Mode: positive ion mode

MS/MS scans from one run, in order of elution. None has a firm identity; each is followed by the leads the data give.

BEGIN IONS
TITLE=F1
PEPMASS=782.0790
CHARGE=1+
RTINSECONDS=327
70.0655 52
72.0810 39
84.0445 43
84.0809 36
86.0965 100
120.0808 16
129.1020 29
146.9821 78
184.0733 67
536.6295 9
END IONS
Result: Low-mass fragments fit 129.1020 C6H13N2O+, 120.0808 C8H10N+, 86.0965 C5H12N+, 84.0809 C5H10N+, 84.0445 C4H6NO+, 72.0810 C4H10N+, 70.0655 C4H8N+. No formula scored well. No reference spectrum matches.

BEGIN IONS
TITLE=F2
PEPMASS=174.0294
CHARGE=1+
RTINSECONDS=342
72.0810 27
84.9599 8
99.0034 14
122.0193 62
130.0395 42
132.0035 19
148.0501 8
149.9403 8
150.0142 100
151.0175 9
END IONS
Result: Precursor loses CO2 to 130.0395. Low-mass fragments fit 130.0395 C7H4N3+. No formula scored well. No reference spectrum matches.

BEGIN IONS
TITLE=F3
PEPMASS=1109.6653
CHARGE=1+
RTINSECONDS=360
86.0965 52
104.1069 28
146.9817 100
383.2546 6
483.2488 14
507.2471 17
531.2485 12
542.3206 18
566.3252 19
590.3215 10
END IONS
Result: Low-mass fragments fit 104.1069 C5H14NO+, 86.0965 C5H12N+. No formula scored well. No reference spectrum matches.

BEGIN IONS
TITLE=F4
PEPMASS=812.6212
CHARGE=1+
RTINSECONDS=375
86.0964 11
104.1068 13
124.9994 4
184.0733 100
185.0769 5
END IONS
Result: Low-mass fragments fit 104.1068 C5H14NO+, 86.0964 C5H12N+. No formula scored well. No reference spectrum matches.

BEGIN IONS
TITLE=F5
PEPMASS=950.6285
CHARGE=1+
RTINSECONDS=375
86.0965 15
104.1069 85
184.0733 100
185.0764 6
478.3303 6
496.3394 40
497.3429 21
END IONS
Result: Low-mass fragments fit 104.1069 C5H14NO+, 86.0965 C5H12N+. No formula scored well. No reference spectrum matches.
